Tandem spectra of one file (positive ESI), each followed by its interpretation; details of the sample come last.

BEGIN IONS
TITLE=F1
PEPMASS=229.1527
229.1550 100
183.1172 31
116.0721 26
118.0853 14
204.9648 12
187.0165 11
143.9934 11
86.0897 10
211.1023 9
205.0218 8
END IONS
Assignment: Best ion formula, uncertain: C11H21N2O3+. This scan alone may not settle the call. Observed at 1.8 min.

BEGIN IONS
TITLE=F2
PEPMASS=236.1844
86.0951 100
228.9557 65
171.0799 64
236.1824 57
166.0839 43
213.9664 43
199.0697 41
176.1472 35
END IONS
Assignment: Best ion formula, uncertain: C14H23N2O+. The selected precursor is its M+1 isotope peak. Observed at 1.9 min.

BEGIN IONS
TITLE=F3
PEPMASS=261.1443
261.1442 100 precursor
132.1021 32 C6H14NO2+ loss of C5H7NO3
177.0054 12
86.0975 10 C5H12N+ loss of C6H9NO5
183.0984 10 C5H15N2O5+ loss of C6H6
227.1292 9
244.1127 8
111.0391 7
227.2132 3
END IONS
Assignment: [M+H]+ of C11H20N2O5; a weak lead is gamma-Glutamylleucine, CC(C)CC(NC(=O)CCC(N)C(=O)O)C(=O)O or something close to it. Likely class: Carboxylic acids and derivatives. Confidence 0.69. Observed at 1.9 min.
Ranked candidates for C11H20N2O5 [M+H]+: gamma-Glutamylleucine, CC(C)CC(NC(=O)CCC(N)C(=O)O)C(=O)O 0.69; gamma-Glu-Ile, CCC(C)C(NC(=O)CCC(N)C(=O)O)C(=O)O 0.10; 2-[[(4S)-4-amino-4-carboxybutanoyl]amino]hexanoic acid, CCCCC(NC(=O)CCC(N)C(=O)O)C(=O)O 0.05; other 0.16

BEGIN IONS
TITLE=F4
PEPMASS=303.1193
137.0596 100 C8H9O2+ loss of C7H11NaO3
183.0820 17
185.1263 16
301.1439 14
169.1946 13
190.9787 13
278.0493 11
273.1104 11 C14H18NaO4+ loss of CH2O
149.0640 10
181.1165 10
279.0929 10
197.9081 5
171.9466 5
245.0956 4
END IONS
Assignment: Best ion formula, uncertain: C15H20NaO5+. This scan alone may not settle the call. Confidence 0.77. Observed at 2.4 min.

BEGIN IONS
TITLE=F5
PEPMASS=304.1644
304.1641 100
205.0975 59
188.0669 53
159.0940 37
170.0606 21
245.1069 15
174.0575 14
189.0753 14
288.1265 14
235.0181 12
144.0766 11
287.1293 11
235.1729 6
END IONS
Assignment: [M+H]+ of C16H21N3O3; a weak lead is Val-trp, CC(C)C(N)C(=O)NC(Cc1c[nH]c2ccccc12)C(=O)O or something close to it. Observed at 2.6 min.

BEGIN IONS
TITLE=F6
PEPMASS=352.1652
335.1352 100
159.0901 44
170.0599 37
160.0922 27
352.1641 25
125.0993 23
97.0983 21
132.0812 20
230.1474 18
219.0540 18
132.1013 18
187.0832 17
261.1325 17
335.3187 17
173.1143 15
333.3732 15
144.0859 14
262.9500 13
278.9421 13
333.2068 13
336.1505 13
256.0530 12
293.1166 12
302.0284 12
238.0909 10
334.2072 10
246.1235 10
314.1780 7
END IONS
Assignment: Composition C20H22N3O3+; not identified further. Observed at 3.2 min.

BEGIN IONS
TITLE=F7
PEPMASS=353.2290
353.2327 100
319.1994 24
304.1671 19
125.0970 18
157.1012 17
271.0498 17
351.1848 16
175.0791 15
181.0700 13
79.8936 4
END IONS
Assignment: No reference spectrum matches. Formula: undetermined. Low-mass fragments fit 157.1012 C12H13+, 125.0970 C8H13O+. Observed at 3.4 min.

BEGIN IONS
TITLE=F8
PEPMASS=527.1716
181.0498 100 C9H9O4+
185.0816 26 C9H13O4+
343.1027 16 C15H19O9+ loss of C9H12O4
186.0865 9
182.0511 8
199.0638 8
325.0918 6 C15H17O8+
275.0900 4
344.1073 3
110.0324 3
184.0701 3
183.0531 3
189.0851 3
140.0466 3
207.1039 3
424.2806 3
282.2114 3
289.1409 3
227.1791 2
507.2049 2
359.0208 2
205.0496 2
283.0807 2
285.0250 2
301.1369 2
355.0970 2
464.0216 2
289.0695 2
END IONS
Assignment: [M+H]+ of C24H30O13; a weak lead is COc1cc(C(=O)OCC2OC(Oc3cc(OC)c(OC)c(OC)c3)C(O)C(O)C2O)cc(OC)c1O or something close to it. Confidence 0.52. Observed at 3.4 min.
Ranked candidates for C24H30O13 [M+H]+: COc1cc(C(=O)OCC2OC(Oc3cc(OC)c(OC)c(OC)c3)C(O)C(O)C2O)cc(OC)c1O 0.12; COc1cc(OC)c(OC2OC(COC(=O)c3cc(OC)c(O)c(OC)c3)C(O)C(O)C2O)c(OC)c1 (in silico) 0.04; other 0.84

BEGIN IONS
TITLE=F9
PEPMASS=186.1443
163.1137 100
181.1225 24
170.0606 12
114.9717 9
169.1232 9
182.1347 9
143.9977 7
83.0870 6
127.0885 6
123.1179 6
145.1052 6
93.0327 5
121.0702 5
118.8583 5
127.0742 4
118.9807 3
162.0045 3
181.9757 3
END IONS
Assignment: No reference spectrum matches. Formula: undetermined. Observed at 3.7 min.

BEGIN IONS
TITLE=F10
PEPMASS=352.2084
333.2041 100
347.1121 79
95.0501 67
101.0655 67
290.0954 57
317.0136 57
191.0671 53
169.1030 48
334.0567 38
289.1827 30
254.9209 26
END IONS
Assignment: Best ion formula, uncertain: C17H31NNaO5+. Another ion of the same compound would help confirm this. Observed at 3.9 min.

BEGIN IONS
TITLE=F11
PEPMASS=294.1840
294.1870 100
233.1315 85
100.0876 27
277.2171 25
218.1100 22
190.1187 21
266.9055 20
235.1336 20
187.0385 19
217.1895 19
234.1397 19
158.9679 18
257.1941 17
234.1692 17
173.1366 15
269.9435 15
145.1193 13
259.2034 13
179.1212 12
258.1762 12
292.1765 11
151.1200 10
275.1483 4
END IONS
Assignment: Best ion formula, uncertain: C20H24NO+. Observed at 4.3 min.

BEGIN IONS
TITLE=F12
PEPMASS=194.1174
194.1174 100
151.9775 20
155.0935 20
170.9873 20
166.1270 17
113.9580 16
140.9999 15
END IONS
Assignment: Best ion formula, uncertain: C11H16NO2+. Observed at 4.4 min.

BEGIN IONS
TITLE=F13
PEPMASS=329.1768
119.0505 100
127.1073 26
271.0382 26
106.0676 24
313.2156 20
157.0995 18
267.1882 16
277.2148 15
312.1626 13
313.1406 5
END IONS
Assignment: Best ion formula, uncertain: C20H25O4+. This scan alone may not settle the call. Much of the strong signal is not assigned to this ion. Observed at 4.9 min.

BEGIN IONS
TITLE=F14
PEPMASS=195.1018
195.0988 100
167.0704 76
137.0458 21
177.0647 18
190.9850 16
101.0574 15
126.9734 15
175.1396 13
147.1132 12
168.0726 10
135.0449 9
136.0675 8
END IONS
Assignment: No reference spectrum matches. Ranked ion formulas (unconfirmed): C11H15O3+ (score 0.13, explains 26%). Neutral losses: C2H4 to 167.0704. Observed at 5.3 min.

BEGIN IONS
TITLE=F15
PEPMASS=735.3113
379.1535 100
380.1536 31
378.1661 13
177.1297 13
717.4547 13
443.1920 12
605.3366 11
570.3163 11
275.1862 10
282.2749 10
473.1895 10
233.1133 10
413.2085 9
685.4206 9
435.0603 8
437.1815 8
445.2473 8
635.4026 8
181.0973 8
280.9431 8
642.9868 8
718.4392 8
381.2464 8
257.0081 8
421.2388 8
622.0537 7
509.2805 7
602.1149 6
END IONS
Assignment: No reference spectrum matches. Ranked ion formulas (unconfirmed): C40H51N2O7S2+ (score 0.14, explains 79%). Observed at 5.5 min.

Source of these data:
Sample origin: Homo sapiens
Mass spectrometer: maXis
Preparation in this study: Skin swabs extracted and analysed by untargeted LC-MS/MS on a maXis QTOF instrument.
Run details: material: skin swab; clinical group: psoriasis
Data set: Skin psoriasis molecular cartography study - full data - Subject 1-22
Tags: Skin, Psoriasis
